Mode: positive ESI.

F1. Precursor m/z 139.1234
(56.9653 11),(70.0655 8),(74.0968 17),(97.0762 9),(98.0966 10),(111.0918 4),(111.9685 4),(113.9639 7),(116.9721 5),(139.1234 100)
Ion formula probably C8H15N2+. This spectrum alone may not be enough to confirm it. Eluted at 3.8 min.
Peak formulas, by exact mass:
- m/z 70.0655 C4H8N+ (C4H7N lost)
- m/z 74.0968 C4H12N+ (C4H3N lost)
- m/z 97.0762 C5H9N2+ (C3H6 lost)
- m/z 98.0966 C6H12N+ (C2H3N lost)
- m/z 111.0918 C6H11N2+ (C2H4 lost)
- m/z 139.1234 C8H15N2+ precursor

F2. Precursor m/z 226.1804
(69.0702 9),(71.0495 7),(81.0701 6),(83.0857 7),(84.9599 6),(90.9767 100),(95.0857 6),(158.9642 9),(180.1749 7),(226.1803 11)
Ion formula probably C13H24NO2+. Much of the strong signal is not assigned to this ion. Eluted at 3.8 min.

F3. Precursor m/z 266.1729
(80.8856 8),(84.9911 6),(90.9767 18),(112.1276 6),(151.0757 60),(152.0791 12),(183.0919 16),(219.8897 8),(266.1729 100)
Ion formula C13H25NNaO3+; adduct and structure open. Another ion of the same compound would help confirm this. Much of the strong signal is not assigned to this ion. Eluted at 3.8 min.

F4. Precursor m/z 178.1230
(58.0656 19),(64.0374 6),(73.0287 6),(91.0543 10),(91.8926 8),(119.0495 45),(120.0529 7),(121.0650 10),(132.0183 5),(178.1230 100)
Ion formula C11H16NO+; adduct and structure open. A better scan would help confirm this. Eluted at 3.9 min.
Peak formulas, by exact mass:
- m/z 58.0656 C3H8N+
- m/z 91.0543 C7H7+ (C4H9NO lost)
- m/z 119.0495 C8H7O+ (C3H9N lost)
- m/z 121.0650 C8H9O+ (C3H7N lost)
- m/z 178.1230 C11H16NO+ precursor
Candidates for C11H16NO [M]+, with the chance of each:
- (2-formylphenyl)methyl-trimethylazanium, C[N+](C)(C)Cc1ccccc1C=O 0.17
- [(E)-2-(4-hydroxyphenyl)ethenyl]-trimethylazanium, C[N+](C)(C)C=Cc1ccc(O)cc1 0.08
- (3-formylphenyl)methyl-trimethylazanium, C[N+](C)(C)Cc1cccc(C=O)c1 0.04
- trimethyl(phenacyl)azanium, C[N+](C)(C)CC(=O)c1ccccc1 0.04
- something else 0.67

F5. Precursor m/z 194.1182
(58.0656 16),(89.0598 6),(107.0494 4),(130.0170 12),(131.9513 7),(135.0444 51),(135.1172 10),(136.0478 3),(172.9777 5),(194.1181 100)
Ion formula probably C11H16NO2+. Eluted at 4.0 min.
Peak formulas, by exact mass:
- m/z 58.0656 C3H8N+
- m/z 107.0494 C7H7O+ (C4H9NO lost)
- m/z 135.0444 C8H7O2+ (C3H9N lost)
- m/z 135.1172 C10H15+ (CHNO2 lost)
- m/z 194.1181 C11H16NO2+ precursor
Candidates, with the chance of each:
- (3-carboxyphenyl)methyl-trimethylazanium, C[N+](C)(C)Cc1cccc(C(=O)O)c1 as [M]+ 0.34
- (4-carboxyphenyl)methyl-trimethylazanium, C[N+](C)(C)Cc1ccc(C(=O)O)cc1 as [M]+ 0.12
- 1,3-Benzodioxolylbutanamine, CCC(N)Cc1ccc2c(c1)OCO2 as [M+H]+ 0.05
- something else 0.49

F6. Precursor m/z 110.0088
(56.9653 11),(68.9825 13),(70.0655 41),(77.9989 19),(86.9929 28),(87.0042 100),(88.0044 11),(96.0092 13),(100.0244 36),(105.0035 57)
Reads as magnesium adduct ion (MgC3H4NO2+). Eluted at 4.0 min.

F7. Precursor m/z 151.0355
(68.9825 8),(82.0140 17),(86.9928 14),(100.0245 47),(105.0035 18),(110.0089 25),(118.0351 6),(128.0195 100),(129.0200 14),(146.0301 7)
Reads as magnesium adduct ion (MgC5H7N2O2+). Eluted at 4.0 min.

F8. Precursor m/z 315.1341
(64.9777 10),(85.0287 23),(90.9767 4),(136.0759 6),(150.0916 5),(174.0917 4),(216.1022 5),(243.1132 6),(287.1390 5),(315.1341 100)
Ion formula C17H19N2O4+; adduct and structure open. A better scan would help confirm this. Eluted at 4.1 min.
Peak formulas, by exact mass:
- m/z 85.0287 C4H5O2+
- m/z 136.0759 C8H10NO+
- m/z 150.0916 C9H12NO+
- m/z 174.0917 C11H12NO+
- m/z 216.1022 C13H14NO2+ (C4H5NO2 lost)
- m/z 243.1132 C14H15N2O2+ (C3H4O2 lost)
- m/z 287.1390 C16H19N2O3+ (CO lost)
- m/z 315.1341 C17H19N2O4+ precursor

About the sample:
Species: Homo sapiens
Instrument: Q Exactive
Material: serum
Project: U19 T1000 Serum Untargeted Metabolomics
